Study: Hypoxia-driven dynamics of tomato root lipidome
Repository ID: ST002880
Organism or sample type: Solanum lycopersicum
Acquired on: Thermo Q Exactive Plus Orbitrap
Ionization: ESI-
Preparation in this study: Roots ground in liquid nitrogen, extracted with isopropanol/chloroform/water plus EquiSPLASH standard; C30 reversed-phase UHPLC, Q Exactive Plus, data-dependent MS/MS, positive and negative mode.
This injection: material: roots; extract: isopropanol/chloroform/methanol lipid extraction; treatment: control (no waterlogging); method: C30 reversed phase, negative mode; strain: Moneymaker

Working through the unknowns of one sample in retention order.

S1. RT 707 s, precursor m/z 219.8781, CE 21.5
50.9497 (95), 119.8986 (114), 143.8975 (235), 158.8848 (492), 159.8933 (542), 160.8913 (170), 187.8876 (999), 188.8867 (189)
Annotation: Reads as inorganic or metal-containing ion.

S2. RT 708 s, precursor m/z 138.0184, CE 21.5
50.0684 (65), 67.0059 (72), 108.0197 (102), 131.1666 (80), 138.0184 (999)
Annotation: Reads as inorganic or metal-containing ion. A better scan would help confirm this.

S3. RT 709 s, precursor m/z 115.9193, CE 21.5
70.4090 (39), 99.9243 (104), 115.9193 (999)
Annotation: Reads as inorganic or metal-containing ion. A better scan would help confirm this.

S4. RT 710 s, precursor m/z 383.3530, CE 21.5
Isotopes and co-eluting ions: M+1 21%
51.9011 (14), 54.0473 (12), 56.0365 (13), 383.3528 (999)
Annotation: Best ion formula, uncertain: C24H47O3-. Another ion of the same compound would help confirm this.

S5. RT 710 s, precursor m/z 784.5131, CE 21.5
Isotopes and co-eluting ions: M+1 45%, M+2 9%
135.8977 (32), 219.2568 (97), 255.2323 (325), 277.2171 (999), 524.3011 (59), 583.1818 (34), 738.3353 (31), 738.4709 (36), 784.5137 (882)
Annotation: Likely the lipid PS 36:3 (C42H76NO10P, [M-H]-).

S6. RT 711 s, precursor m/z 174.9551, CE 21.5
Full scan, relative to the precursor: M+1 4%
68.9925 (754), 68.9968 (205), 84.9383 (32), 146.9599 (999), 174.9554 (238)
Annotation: Reads as inorganic or metal-containing ion.

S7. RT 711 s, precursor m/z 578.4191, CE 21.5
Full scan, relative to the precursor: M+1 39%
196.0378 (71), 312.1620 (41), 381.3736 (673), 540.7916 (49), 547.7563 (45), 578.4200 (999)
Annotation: A weak lead: LPE 25:0, C30H62NO7P, [M-H]-.

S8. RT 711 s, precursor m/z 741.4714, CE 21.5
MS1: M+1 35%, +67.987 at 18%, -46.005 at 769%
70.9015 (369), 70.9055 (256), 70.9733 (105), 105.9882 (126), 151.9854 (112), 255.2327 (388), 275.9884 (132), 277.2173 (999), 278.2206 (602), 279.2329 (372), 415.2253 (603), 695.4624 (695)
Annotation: Ion formula C40H70O10P-; adduct and structure open.

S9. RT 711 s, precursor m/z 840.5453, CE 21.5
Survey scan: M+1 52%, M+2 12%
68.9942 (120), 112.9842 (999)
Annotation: Best ion formula, uncertain: C43H77F3NO11-. Another ion of the same compound would help confirm this.

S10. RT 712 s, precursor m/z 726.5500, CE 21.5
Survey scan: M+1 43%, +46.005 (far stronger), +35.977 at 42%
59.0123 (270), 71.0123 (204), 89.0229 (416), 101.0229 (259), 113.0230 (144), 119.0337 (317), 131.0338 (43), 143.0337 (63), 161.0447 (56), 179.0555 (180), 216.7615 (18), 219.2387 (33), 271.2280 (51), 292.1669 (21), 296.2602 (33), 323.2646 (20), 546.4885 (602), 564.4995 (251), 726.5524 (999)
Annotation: Best ion formula, uncertain: C41H76NO9-.

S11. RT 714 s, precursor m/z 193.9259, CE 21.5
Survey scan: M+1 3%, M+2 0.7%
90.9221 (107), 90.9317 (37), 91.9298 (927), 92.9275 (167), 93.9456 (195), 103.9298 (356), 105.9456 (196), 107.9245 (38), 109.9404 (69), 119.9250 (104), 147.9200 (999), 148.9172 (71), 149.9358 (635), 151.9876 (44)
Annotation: Reads as inorganic or metal-containing ion.

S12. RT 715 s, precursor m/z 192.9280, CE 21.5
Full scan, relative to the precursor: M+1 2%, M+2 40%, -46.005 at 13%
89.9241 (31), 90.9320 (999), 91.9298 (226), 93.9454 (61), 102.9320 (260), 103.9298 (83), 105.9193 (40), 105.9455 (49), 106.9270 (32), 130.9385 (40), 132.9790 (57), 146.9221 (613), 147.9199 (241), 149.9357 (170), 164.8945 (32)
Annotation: Reads as inorganic or metal-containing ion.

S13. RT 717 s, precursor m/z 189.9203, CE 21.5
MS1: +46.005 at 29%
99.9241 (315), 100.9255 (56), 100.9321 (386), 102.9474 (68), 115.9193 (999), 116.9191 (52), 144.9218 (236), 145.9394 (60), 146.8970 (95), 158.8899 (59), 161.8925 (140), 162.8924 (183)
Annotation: Reads as inorganic or metal-containing ion.

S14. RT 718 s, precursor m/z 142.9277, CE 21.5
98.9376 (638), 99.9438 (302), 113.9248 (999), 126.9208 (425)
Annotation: Reads as inorganic or metal-containing ion.

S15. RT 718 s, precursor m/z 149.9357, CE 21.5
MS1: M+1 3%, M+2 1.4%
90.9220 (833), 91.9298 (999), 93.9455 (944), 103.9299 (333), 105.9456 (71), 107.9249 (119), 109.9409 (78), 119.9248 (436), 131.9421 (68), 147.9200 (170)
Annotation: Reads as inorganic or metal-containing ion.
